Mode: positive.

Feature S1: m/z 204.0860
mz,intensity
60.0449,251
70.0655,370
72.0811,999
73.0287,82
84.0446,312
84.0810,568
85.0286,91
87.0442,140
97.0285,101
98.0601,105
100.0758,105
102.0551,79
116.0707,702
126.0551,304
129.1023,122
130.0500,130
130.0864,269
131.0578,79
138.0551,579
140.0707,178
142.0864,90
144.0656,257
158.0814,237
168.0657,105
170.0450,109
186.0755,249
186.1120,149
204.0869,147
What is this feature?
C8H14NO5+; most likely C8H13NO5 as [M+H]+. No structure assigned. Confidence 0.75. Observed at 0.3 min.
Peak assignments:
204.0869: C8H14NO5+ (precursor)
186.0755: C8H12NO4+ (loss of H2O)
170.0450: C7H8NO4+ (loss of CH6O)
168.0657: C8H10NO3+ (loss of 2 H2O)
158.0814: C7H12NO3+ (loss of CH2O2)
144.0656: C6H10NO3+ (loss of C2H4O2)
142.0864: C7H12NO2+ (loss of CH2O3)
140.0707: C7H10NO2+ (loss of CH2O2 + H2O)
138.0551: C7H8NO2+ (loss of CH6O3)
130.0500: C5H8NO3+ (loss of C3H6O2)
126.0551: C6H8NO2+ (loss of C2H6O3)
116.0707: C5H10NO2+ (loss of C3H4O3)
102.0551: C4H8NO2+ (loss of C4H6O3)
100.0758: C5H10NO+ (loss of C3H4O4)
98.0601: C5H8NO+ (loss of C3H6O4)
97.0285: C5H5O2+ (loss of C3H9NO3)
87.0442: C4H7O2+ (loss of C4H7NO3)
85.0286: C4H5O2+ (loss of C4H9NO3)
84.0810: C5H10N+ (loss of C3H4O5)
84.0446: C4H6NO+ (loss of C4H8O4)
73.0287: C3H5O2+ (loss of C5H9NO3)
72.0811: C4H10N+ (loss of C4H4O5)
70.0655: C4H8N+ (loss of C4H6O5)
60.0449: C2H6NO+ (loss of C6H8O4)

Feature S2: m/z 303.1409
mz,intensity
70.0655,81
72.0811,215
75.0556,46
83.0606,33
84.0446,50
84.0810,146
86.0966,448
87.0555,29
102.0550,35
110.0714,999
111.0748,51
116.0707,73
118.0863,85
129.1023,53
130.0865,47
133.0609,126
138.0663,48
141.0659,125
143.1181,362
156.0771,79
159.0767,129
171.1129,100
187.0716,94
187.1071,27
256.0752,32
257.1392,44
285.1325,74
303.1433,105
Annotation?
Low-mass fragments fit 118.0863 C5H12NO2+, 116.0707 C5H10NO2+, 86.0966 C5H12N+, 84.0810 C5H10N+, 72.0811 C4H10N+, 70.0655 C4H8N+. Observed at 0.5 min.

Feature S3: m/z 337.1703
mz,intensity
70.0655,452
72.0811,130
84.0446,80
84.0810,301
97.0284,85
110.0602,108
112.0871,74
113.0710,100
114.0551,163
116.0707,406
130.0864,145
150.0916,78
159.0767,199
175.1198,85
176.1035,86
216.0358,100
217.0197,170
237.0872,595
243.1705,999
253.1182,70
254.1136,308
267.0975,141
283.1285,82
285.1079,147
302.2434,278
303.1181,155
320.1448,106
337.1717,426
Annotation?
Ion formula probably C12H25N4O7+. A better scan would help confirm this. Confidence 0.69. Observed at 0.3 min.
Peak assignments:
337.1717: C12H25N4O7+ (precursor)
320.1448: C12H22N3O7+ (loss of NH3)
254.1136: C11H16N3O4+ (loss of CH9NO3)
237.0872: C11H13N2O4+ (loss of CH12N2O3)
176.1035: C6H14N3O3+ (loss of C6H11NO4)
175.1198: C6H15N4O2+ (loss of C6H10O5)
159.0767: C6H11N2O3+ (loss of C6H14N2O4)
150.0916: C9H12NO+ (loss of C3H13N3O6)
116.0707: C5H10NO2+
114.0551: C5H8NO2+
113.0710: C5H9N2O+
112.0871: C5H10N3+
110.0602: C6H8NO+
97.0284: C5H5O2+
84.0810: C5H10N+
84.0446: C4H6NO+
72.0811: C4H10N+
70.0655: C4H8N+

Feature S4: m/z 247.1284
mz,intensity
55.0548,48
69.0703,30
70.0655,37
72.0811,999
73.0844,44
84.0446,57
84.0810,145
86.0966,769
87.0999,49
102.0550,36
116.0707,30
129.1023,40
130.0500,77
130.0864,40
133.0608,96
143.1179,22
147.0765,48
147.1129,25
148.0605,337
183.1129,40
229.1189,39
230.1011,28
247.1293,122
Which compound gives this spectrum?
C10H19N2O5+; most likely C10H18N2O5 as [M+H]+. No structure assigned. Confidence 0.96. Observed at 0.4 min.
Peak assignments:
247.1293: C10H19N2O5+ (precursor)
183.1129: C9H15N2O2+ (loss of CH2O2 + H2O)
148.0605: C5H10NO4+ (loss of C5H9NO)
147.0765: C5H11N2O3+ (loss of C5H8O2)
133.0608: C4H9N2O3+ (loss of C6H10O2)
130.0500: C5H8NO3+ (loss of C5H11NO2)
86.0966: C5H12N+ (loss of C5H7NO5)
84.0810: C5H10N+ (loss of C5H9NO5)
84.0446: C4H6NO+ (loss of C6H13NO4)
72.0811: C4H10N+ (loss of C6H9NO5)
55.0548: C4H7+ (loss of C6H12N2O5)
Candidates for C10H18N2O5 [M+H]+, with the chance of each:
0.13 Ile-Asp, CCC(C)C(N)C(=O)NC(CC(=O)O)C(=O)O
0.11 Leu-Asp, CC(C)CC(N)C(=O)NC(CC(=O)O)C(=O)O
0.07 Asp-Ile, CCC(C)C(NC(=O)C(N)CC(=O)O)C(=O)O
0.69 other

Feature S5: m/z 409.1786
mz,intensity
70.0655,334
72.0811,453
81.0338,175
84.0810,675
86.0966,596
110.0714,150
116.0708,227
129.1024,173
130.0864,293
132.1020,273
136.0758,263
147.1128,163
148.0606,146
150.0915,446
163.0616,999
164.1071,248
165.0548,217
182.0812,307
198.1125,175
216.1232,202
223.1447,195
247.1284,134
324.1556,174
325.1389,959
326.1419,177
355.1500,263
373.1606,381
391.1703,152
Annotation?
Losses from the precursor: H2O to 391.1703. Low-mass fragments fit 147.1128 C6H15N2O2+, 116.0708 C5H10NO2+, 86.0966 C5H12N+, 84.0810 C5H10N+, 72.0811 C4H10N+, 70.0655 C4H8N+. Observed at 0.4 min.

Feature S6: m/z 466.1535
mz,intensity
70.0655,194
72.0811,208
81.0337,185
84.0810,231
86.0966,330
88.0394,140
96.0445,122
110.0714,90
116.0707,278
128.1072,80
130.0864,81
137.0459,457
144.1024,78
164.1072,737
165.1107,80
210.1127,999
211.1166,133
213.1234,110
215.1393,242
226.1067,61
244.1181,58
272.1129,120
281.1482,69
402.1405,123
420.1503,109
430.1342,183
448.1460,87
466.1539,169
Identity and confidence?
Ion formula probably C18H28NO13+. Confidence 0.69. Observed at 0.5 min.
Peak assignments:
466.1539: C18H28NO13+ (precursor)
448.1460: C18H26NO12+ (loss of H2O)
430.1342: C18H24NO11+ (loss of 2 H2O)
420.1503: C17H26NO11+ (loss of CH2O2)
402.1405: C17H24NO10+ (loss of CH2O2 + H2O)
272.1129: C12H18NO6+ (loss of C6H10O7)
244.1181: C11H18NO5+
226.1067: C11H16NO4+
210.1127: C11H16NO3+
164.1072: C10H14NO+
144.1024: C7H14NO2+
128.1072: C7H14NO+
116.0707: C5H10NO2+
96.0445: C5H6NO+
88.0394: C3H6NO2+
86.0966: C5H12N+
84.0810: C5H10N+
81.0337: C5H5O+
72.0811: C4H10N+
70.0655: C4H8N+

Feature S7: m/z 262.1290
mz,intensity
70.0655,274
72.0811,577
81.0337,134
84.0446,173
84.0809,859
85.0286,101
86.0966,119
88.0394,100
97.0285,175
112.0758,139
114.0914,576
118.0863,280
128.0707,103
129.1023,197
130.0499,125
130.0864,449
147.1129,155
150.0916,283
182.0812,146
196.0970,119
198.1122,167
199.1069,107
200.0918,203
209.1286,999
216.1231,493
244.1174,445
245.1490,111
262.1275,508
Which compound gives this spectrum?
Composition C11H20NO6+; not identified further. Likely class: Carboxylic acids and derivatives. A better scan would help confirm this. Confidence 0.97. Observed at 0.3 min.
Peak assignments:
262.1275: C11H20NO6+ (precursor)
244.1174: C11H18NO5+ (loss of H2O)
216.1231: C10H18NO4+ (loss of CH2O2)
200.0918: C9H14NO4+ (loss of C2H6O2)
198.1122: C10H16NO3+ (loss of CH2O2 + H2O)
196.0970: C10H14NO3+ (loss of CH6O3)
182.0812: C9H12NO3+ (loss of C2H8O3)
150.0916: C9H12NO+ (loss of C2H8O5)
130.0499: C5H8NO3+ (loss of C6H12O3)
128.0707: C6H10NO2+ (loss of C5H10O4)
118.0863: C5H12NO2+ (loss of C6H8O4)
114.0914: C6H12NO+ (loss of C5H8O5)
112.0758: C6H10NO+ (loss of C5H10O5)
97.0285: C5H5O2+ (loss of C6H15NO4)
88.0394: C3H6NO2+ (loss of C8H14O4)
86.0966: C5H12N+ (loss of C6H8O6)
85.0286: C4H5O2+ (loss of C7H15NO4)
84.0809: C5H10N+ (loss of C6H10O6)
84.0446: C4H6NO+ (loss of C7H14O5)
81.0337: C5H5O+ (loss of C6H15NO5)
72.0811: C4H10N+ (loss of C7H10O6)
70.0655: C4H8N+ (loss of C7H12O6)

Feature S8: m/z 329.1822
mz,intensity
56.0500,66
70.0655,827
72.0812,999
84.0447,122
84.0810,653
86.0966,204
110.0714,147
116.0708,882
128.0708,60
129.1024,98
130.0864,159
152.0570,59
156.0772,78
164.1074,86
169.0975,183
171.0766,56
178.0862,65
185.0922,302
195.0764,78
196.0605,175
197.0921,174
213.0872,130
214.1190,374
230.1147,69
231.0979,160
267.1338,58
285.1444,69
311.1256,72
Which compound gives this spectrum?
Tentatively Val-Asn-Pro, CC(C)C(N)C(=O)NC(CC(N)=O)C(=O)N1CCCC1C(=O)O or a related isomer (C14H24N4O5, [M+H]+). Confidence 0.62. Observed at 0.5 min.
Peak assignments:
285.1444: C13H21N2O5+ (loss of CH4N2)
267.1338: C13H19N2O4+ (loss of CH6N2O)
231.0979: C9H15N2O5+ (loss of C5H10N2)
230.1147: C9H16N3O4+ (loss of C5H9NO)
214.1190: C9H16N3O3+ (loss of C5H9NO2)
213.0872: C9H13N2O4+ (loss of C5H12N2O)
197.0921: C9H13N2O3+ (loss of C5H12N2O2)
196.0605: C9H10NO4+ (loss of C5H15N3O)
195.0764: C9H11N2O3+ (loss of C5H14N2O2)
185.0922: C8H13N2O3+ (loss of C6H12N2O2)
178.0862: C10H12NO2+ (loss of C4H13N3O3)
171.0766: C7H11N2O3+ (loss of C7H14N2O2)
169.0975: C8H13N2O2+ (loss of C6H12N2O3)
164.1074: C10H14NO+ (loss of C4H11N3O4)
156.0772: C6H10N3O2+ (loss of C8H15NO3)
128.0708: C6H10NO2+
116.0708: C5H10NO2+
110.0714: C5H8N3+
86.0966: C5H12N+
84.0810: C5H10N+
84.0447: C4H6NO+
72.0812: C4H10N+
70.0655: C4H8N+
56.0500: C3H6N+
Candidates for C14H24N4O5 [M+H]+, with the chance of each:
0.62 Val-Asn-Pro, CC(C)C(N)C(=O)NC(CC(N)=O)C(=O)N1CCCC1C(=O)O
0.38 other

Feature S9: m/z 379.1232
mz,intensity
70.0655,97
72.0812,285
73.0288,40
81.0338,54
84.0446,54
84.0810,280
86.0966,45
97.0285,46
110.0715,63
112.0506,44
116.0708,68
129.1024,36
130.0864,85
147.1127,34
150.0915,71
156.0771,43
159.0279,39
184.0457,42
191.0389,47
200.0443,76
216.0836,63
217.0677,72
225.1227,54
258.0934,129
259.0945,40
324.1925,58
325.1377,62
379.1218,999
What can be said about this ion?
Low-mass fragments fit 147.1127 C6H15N2O2+, 116.0708 C5H10NO2+, 86.0966 C5H12N+, 84.0810 C5H10N+, 84.0446 C4H6NO+, 73.0288 C3H5O2+, 72.0812 C4H10N+, 70.0655 C4H8N+. Observed at 0.3 min.

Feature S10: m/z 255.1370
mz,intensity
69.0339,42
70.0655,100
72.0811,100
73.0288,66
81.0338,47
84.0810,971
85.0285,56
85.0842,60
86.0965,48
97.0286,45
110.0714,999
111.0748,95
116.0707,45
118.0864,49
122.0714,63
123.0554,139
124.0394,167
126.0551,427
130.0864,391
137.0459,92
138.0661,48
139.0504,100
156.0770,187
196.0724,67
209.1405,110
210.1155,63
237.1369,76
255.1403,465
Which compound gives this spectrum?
Low-mass fragments fit 85.0285 C4H5O2+, 84.0810 C5H10N+, 73.0288 C3H5O2+, 72.0811 C4H10N+, 70.0655 C4H8N+. Observed at 0.3 min.

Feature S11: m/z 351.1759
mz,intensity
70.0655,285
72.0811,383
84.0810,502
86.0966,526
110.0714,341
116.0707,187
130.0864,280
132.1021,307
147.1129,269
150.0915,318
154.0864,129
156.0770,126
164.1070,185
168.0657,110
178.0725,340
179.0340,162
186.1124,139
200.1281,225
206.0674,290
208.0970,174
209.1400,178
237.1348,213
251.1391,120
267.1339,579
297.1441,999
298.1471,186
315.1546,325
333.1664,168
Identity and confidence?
C14H27N2O8+; most likely C14H26N2O8 as [M+H]+. No structure assigned. Confidence 0.89. Observed at 0.4 min.
Peak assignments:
333.1664: C14H25N2O7+ (loss of H2O)
315.1546: C14H23N2O6+ (loss of 2 H2O)
297.1441: C14H21N2O5+ (loss of 3 H2O)
267.1339: C13H19N2O4+ (loss of CH8O4)
251.1391: C13H19N2O3+ (loss of CH8O5)
237.1348: C10H21O6+ (loss of C4H6N2O2)
209.1400: C12H19NO2+•
208.0970: C11H14NO3+ (loss of C3H13NO5)
206.0674: C7H12NO6+ (loss of C7H15NO2)
200.1281: C10H18NO3+ (loss of C4H9NO5)
186.1124: C9H16NO3+ (loss of C5H11NO5)
179.0340: C9H7O4+ (loss of C5H20N2O4)
168.0657: C8H10NO3+ (loss of C6H17NO5)
164.1070: C10H14NO+ (loss of C4H13NO7)
154.0864: C8H12NO2+ (loss of C6H15NO6)
150.0915: C9H12NO+
147.1129: C6H15N2O2+
132.1021: C6H14NO2+
116.0707: C5H10NO2+
86.0966: C5H12N+
84.0810: C5H10N+
72.0811: C4H10N+
70.0655: C4H8N+

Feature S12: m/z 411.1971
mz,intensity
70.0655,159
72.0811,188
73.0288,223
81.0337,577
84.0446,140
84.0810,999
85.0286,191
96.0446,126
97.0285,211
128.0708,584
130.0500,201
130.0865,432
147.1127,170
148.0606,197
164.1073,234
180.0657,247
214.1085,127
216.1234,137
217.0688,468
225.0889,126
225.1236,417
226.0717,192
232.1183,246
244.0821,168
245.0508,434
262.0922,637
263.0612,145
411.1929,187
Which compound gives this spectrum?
Ion formula probably C16H31N2O10+. Confidence 0.50. Observed at 0.3 min.
Peak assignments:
411.1929: C16H31N2O10+ (precursor)
262.0922: C10H16NO7+ (loss of C6H15NO3)
245.0508: C6H13O10+ (loss of C10H18N2)
232.1183: C10H18NO5+ (loss of C6H13NO5)
226.0717: C10H12NO5+ (loss of C6H19NO5)
225.1236: C11H17N2O3+ (loss of C5H14O7)
216.1234: C10H18NO4+ (loss of C6H13NO6)
214.1085: C10H16NO4+ (loss of C6H15NO6)
180.0657: C9H10NO3+
164.1073: C10H14NO+
148.0606: C5H10NO4+
147.1127: C6H15N2O2+
130.0500: C5H8NO3+
128.0708: C6H10NO2+
97.0285: C5H5O2+
96.0446: C5H6NO+
85.0286: C4H5O2+
84.0810: C5H10N+
84.0446: C4H6NO+
81.0337: C5H5O+
73.0288: C3H5O2+
72.0811: C4H10N+
70.0655: C4H8N+

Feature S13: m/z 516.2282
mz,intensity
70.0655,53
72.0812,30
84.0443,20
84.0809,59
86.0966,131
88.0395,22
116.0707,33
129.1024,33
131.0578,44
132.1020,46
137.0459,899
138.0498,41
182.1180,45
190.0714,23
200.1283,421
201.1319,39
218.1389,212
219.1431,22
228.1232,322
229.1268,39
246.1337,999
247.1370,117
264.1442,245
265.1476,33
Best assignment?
Low-mass fragments fit 86.0966 C5H12N+, 84.0809 C5H10N+, 70.0655 C4H8N+. Observed at 0.4 min.

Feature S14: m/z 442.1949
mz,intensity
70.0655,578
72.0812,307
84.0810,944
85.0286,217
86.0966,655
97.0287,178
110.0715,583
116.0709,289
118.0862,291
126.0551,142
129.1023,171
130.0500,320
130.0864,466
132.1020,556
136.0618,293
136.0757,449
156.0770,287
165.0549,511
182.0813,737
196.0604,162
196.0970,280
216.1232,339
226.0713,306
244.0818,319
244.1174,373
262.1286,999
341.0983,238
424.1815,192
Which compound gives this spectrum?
Ion formula probably C17H32NO12+. A better scan would help confirm this. Confidence 0.50. Observed at 0.4 min.
Peak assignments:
424.1815: C17H30NO11+ (loss of H2O)
262.1286: C11H20NO6+ (loss of C6H12O6)
244.1174: C11H18NO5+ (loss of C6H14O7)
226.0713: C10H12NO5+
216.1232: C10H18NO4+
196.0970: C10H14NO3+
196.0604: C9H10NO4+
182.0813: C9H12NO3+
165.0549: C9H9O3+
136.0757: C8H10NO+
132.1020: C6H14NO2+
130.0500: C5H8NO3+
126.0551: C6H8NO2+
118.0862: C5H12NO2+
116.0709: C5H10NO2+
97.0287: C5H5O2+
86.0966: C5H12N+
85.0286: C4H5O2+
84.0810: C5H10N+
72.0812: C4H10N+
70.0655: C4H8N+

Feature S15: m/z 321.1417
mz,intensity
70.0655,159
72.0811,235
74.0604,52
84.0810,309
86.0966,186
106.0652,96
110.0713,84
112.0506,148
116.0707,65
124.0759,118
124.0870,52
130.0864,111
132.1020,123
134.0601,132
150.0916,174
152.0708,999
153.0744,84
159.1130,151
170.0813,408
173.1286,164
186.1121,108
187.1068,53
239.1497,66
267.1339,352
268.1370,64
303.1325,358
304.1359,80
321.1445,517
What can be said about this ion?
Losses from the precursor: H2O to 303.1325. Low-mass fragments fit 116.0707 C5H10NO2+, 106.0652 C7H8N+, 86.0966 C5H12N+, 84.0810 C5H10N+, 74.0604 C3H8NO+, 72.0811 C4H10N+, 70.0655 C4H8N+. Formula candidates: C14H22N2NaO5+, score 0.33. Observed at 0.4 min.

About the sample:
Source: Mus musculus
Mass spectrometer: Q Exactive
Sample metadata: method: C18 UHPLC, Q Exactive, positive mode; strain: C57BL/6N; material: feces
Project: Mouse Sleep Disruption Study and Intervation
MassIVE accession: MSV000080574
